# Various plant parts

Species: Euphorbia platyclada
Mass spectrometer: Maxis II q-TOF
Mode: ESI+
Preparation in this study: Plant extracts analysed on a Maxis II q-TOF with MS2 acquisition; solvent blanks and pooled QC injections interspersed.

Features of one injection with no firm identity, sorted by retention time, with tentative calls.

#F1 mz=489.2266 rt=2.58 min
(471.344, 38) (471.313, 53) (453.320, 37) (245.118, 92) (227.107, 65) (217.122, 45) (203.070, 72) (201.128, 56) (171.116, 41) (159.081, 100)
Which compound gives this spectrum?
Possibly a dimer of the ion at 245.118. Ranked ion formulas (unconfirmed): C30H33O6+ (score 0.09, explains 58%).

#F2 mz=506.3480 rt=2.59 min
(506.345, 36)(C29H48NO6+ precursor) (489.319, 76)(C29H45O6+ (loss of NH3)) (488.346, 16) (472.311, 18) (471.309, 100)(C29H43O5+ (loss of H2O + NH3)) (453.299, 56)(C29H41O4+ (loss of 2 H2O + NH3)) (227.107, 33)(C15H15O2+) (203.068, 34)(C12H11O3+) (201.129, 27)(C14H17O+) (159.079, 55)(C11H11O+)
Annotation?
Tentative composition C29H48NO6+.

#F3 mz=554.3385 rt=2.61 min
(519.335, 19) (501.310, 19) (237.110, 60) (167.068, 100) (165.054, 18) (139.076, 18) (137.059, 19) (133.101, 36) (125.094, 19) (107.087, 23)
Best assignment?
Low-mass fragments fit 107.087 C8H11+.

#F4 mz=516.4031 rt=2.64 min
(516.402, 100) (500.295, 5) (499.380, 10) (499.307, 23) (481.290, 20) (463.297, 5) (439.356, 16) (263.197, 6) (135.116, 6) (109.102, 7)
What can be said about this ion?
C32H54NO4+; most likely C32H50O4 as [M+NH4]+. No structure assigned.

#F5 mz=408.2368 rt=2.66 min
(373.268, 36) (373.230, 22) (373.200, 32)(C22H29O5+ (loss of H2O + NH3)) (355.260, 18) (331.189, 57)(C20H27O4+ (loss of C2H7NO2)) (314.181, 26) (313.177, 100)(C20H25O3+ (loss of C2H9NO3)) (295.167, 65)(C20H23O2+ (loss of C2H11NO4)) (285.186, 20)(C19H25O2+ (loss of C3H9NO4)) (133.101, 21)
Annotation?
C22H34NO6+; most likely C22H30O6 as [M+NH4]+. No structure assigned.

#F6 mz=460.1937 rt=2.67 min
(443.277, 31) (425.267, 16) (407.259, 7) (383.147, 32)(C22H23O6+ (loss of C2H7NO2)) (324.132, 13) (323.126, 100)(C20H19O4+ (loss of C4H11NO4)) (292.110, 8) (291.099, 41) (161.058, 21)(C10H9O2+) (137.059, 24)(C8H9O2+)
What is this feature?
Tentatively Dimeric coniferyl acetate, COc1cc(C2Oc3c(OC)cc(C=CCOC(C)=O)cc3C2COC(C)=O)ccc1O (C24H26O8, [M+NH4]+).
Candidates for C24H26O8 [M+NH4]+, with the chance of each: Dimeric coniferyl acetate, COc1cc(C2Oc3c(OC)cc(C=CCOC(C)=O)cc3C2COC(C)=O)ccc1O, p=0.55 | not listed, p=0.45

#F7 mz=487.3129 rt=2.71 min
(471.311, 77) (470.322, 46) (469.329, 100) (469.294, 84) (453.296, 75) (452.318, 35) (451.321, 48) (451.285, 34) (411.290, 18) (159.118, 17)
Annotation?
No annotation.

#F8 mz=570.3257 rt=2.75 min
(237.112, 53)(C13H17O4+) (219.098, 15) (195.099, 23)(C11H15O3+) (167.070, 100)(C9H11O3+) (165.055, 26)(C9H9O3+) (139.076, 25)(C8H11O2+) (137.059, 25)(C8H9O2+) (125.096, 15)(C8H13O+) (121.063, 13)(C8H9O+) (95.048, 15)(C6H7O+)
Annotation?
Tentative composition C29H48NO10+.

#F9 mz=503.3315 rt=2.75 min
(503.332, 100)(C30H47O6+ precursor) (487.341, 24) (487.306, 38)(C29H43O6+ (loss of CH4)) (486.327, 16) (485.322, 52)(C30H45O5+ (loss of H2O)) (469.328, 29) (469.291, 43)(C29H41O5+ (loss of CH6O)) (467.312, 36)(C30H43O4+ (loss of 2 H2O)) (451.314, 14) (451.283, 19)(C29H39O4+ (loss of CH8O2))
Annotation?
Tentative composition C30H47O6+. A better scan would help confirm this.

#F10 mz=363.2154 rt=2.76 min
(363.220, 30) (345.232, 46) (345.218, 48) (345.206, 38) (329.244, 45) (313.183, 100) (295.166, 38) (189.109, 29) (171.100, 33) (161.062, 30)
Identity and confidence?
Tentative composition C21H31O5+. Some main peaks are unassigned, so the spectrum may be mixed.

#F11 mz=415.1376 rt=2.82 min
(415.136, 29)(C22H23O8+ precursor) (365.099, 9)(C21H17O6+ (loss of CH6O2)) (356.120, 13) (355.115, 100)(C20H19O6+ (loss of C2H4O2)) (337.104, 14)(C20H17O5+ (loss of C2H6O3)) (299.088, 8)(C17H15O5+ (loss of C5H8O3)) (275.091, 17)(C15H15O5+ (loss of C7H8O3)) (205.084, 33)(C12H13O3+) (151.038, 8)(C8H7O3+) (149.022, 23)(C8H5O3+)
Which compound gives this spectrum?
C22H23O8+; most likely C22H22O8 as [M+H]+. No structure assigned.

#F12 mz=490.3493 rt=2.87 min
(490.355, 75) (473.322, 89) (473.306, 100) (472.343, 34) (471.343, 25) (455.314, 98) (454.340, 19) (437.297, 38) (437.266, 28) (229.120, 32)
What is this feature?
Mass differences fit NH3 to 473.322, H2O + NH3 to 455.314.

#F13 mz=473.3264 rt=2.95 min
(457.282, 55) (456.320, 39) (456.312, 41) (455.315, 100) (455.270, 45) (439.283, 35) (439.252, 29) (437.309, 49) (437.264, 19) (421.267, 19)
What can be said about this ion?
Mass differences fit H2O to 455.315.

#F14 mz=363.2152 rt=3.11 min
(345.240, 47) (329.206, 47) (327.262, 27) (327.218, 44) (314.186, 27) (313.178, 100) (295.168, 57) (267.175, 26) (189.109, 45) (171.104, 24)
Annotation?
Tentative composition C21H31O5+. Some main peaks are unassigned, so the spectrum may be mixed.

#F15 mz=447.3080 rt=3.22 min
(447.307, 70)(C27H43O5+ precursor) (431.277, 44)(C26H39O5+ (loss of CH4)) (430.301, 29) (429.295, 100)(C27H41O4+ (loss of H2O)) (413.301, 16) (413.262, 37) (412.287, 28) (411.286, 77)(C27H39O3+ (loss of 2 H2O)) (395.290, 15) (393.279, 17)(C27H37O2+ (loss of 3 H2O))
What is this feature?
Composition C27H43O5+; not identified further. A better scan would help confirm this.
Candidates for C27H42O5 [M+H]+, with the chance of each: CC(CCC(=O)O)C1CCC2(C)C3C(=O)CC4C(C)(C)C(O)CCC4(C)C3C(=O)CC12C, p=0.36 | not listed, p=0.64

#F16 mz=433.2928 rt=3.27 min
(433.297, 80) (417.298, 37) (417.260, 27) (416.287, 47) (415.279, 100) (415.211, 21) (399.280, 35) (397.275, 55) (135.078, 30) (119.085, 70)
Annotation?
Mass differences fit H2O to 415.279.

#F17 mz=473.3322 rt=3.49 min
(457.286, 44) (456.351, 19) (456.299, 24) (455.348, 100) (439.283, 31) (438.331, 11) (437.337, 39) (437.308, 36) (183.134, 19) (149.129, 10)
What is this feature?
Mass differences fit 2 H2O to 437.308.

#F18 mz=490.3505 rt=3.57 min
(490.350, 58)(C29H48NO5+ precursor) (474.324, 15) (473.322, 100)(C29H45O5+ (loss of NH3)) (472.345, 29)(C29H46NO4+ (loss of H2O)) (471.344, 26) (456.308, 15)(C28H42NO4+ (loss of CH6O)) (455.309, 77)(C29H43O4+ (loss of H2O + NH3)) (437.307, 37)(C29H41O3+ (loss of 2 H2O + NH3)) (277.106, 17)(C15H17O5+) (191.107, 16)(C12H15O2+)
Which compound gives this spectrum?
Tentative composition C29H48NO5+.

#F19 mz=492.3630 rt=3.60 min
(492.361, 43) (476.327, 10) (475.338, 100)(C29H47O5+ (loss of NH3)) (474.344, 16) (458.323, 15) (457.321, 90) (456.353, 11) (456.317, 19) (439.320, 49)(C29H43O3+ (loss of 2 H2O + NH3)) (421.304, 20)
Identity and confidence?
Tentative composition C29H50NO5+. A better scan would help confirm this.

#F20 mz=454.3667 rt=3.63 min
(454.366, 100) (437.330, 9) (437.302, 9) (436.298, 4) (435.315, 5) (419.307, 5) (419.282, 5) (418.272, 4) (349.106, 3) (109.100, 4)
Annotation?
No confident match or formula.

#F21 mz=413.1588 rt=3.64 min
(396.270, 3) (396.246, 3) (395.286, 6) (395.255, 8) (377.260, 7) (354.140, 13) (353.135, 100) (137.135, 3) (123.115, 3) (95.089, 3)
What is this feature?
Mass differences fit C2H4O2 to 353.135. Ranked ion formulas (unconfirmed): C16H30O10P+ (score 0.15, explains 50%).

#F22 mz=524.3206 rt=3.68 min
(524.320, 11)(C28H46NO8+ precursor) (489.351, 11) (473.358, 7) (471.345, 8) (231.135, 6)(C15H19O2+) (192.109, 5) (191.139, 6) (191.105, 100)(C12H15O2+) (175.110, 8)(C12H15O+) (151.074, 46)(C9H11O2+)
What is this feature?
C28H46NO8+; most likely C28H42O8 as [M+NH4]+. No structure assigned. A better scan would help confirm this.

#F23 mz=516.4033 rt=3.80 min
(516.403, 100)(C32H54NO4+ precursor) (499.376, 14)(C32H51O4+ (loss of NH3)) (499.300, 11) (481.293, 10) (440.356, 7) (439.354, 34)(C30H47O2+ (loss of C2H7NO2)) (203.179, 10) (177.163, 11) (149.133, 5) (109.100, 6)(C8H13+)
What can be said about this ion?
C32H54NO4+; most likely C32H50O4 as [M+NH4]+. No structure assigned.

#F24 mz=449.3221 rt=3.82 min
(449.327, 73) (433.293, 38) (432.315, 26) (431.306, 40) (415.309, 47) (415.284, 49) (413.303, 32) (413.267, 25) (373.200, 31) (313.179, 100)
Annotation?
Mass differences fit 2 H2O to 413.303.

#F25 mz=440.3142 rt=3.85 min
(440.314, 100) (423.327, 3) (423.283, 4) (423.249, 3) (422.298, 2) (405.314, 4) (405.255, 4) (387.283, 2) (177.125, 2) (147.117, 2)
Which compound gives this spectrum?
Mass differences fit NH3 to 423.283.

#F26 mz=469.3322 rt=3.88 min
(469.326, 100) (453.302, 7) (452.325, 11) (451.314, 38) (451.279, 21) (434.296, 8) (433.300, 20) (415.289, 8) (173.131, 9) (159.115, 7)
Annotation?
Mass differences fit H2O + NH3 to 434.296.

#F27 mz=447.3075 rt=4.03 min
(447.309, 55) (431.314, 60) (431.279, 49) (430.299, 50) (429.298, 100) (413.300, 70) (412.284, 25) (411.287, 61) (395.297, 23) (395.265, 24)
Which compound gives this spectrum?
Tentative composition C27H43O5+. This ion alone may not settle the call.

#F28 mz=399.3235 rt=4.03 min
(399.321, 25)(C27H43O2+ precursor) (251.200, 20)(C16H27O2+ (loss of C11H16)) (195.138, 10)(C12H19O2+) (181.119, 15) (175.148, 10)(C13H19+) (167.104, 10) (161.131, 47) (150.135, 13) (149.131, 100) (149.022, 20)
Which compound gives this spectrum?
Tentative composition C27H43O2+.

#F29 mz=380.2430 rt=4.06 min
(380.244, 11)(C21H34NO5+ precursor) (363.249, 16) (345.246, 10) (345.198, 12) (317.207, 9)(C20H29O3+ (loss of CH5NO2)) (285.188, 12) (269.189, 69)(C19H25O+ (loss of C2H9NO4)) (221.080, 10)(C12H13O4+ (loss of C9H21NO)) (173.095, 100)(C12H13O+) (159.080, 13)(C11H11O+)
Best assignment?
Tentative composition C21H34NO5+.

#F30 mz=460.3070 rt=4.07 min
(460.308, 63)(C27H42NO5+ precursor) (444.320, 16) (444.283, 34) (443.308, 69) (443.280, 100)(C27H39O5+ (loss of NH3)) (442.334, 21) (442.299, 21)(C27H40NO4+ (loss of H2O)) (441.333, 20) (425.270, 66)(C27H37O4+ (loss of H2O + NH3)) (407.255, 17)(C27H35O3+ (loss of 2 H2O + NH3))
Identity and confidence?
Tentative composition C27H42NO5+.

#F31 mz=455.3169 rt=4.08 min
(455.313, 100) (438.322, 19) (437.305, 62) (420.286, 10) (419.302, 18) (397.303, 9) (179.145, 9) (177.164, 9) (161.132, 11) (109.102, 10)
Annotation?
Mass differences fit H2O to 437.305. Low-mass fragments fit 109.102 C8H13+.

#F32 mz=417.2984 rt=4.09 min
(417.298, 77)(C26H41O4+ precursor) (401.270, 47)(C25H37O4+ (loss of CH4)) (400.298, 33) (399.286, 100)(C26H39O3+ (loss of H2O)) (399.244, 29) (383.256, 26)(C25H35O3+ (loss of CH6O)) (381.277, 27)(C26H37O2+ (loss of 2 H2O)) (353.283, 21)(C25H37O+ (loss of CH2O2 + H2O)) (175.145, 20) (149.133, 22)
Which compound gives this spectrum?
Tentative composition C26H41O4+.

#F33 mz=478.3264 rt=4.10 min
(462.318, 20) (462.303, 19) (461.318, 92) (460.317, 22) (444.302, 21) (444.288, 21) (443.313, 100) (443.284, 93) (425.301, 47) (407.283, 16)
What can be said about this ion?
Mass differences fit H2O to 460.317.

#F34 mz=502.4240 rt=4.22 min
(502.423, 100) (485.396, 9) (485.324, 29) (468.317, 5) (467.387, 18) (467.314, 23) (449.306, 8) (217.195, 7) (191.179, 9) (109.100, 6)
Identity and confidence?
Mass differences fit NH3 to 485.396, H2O + NH3 to 467.387.
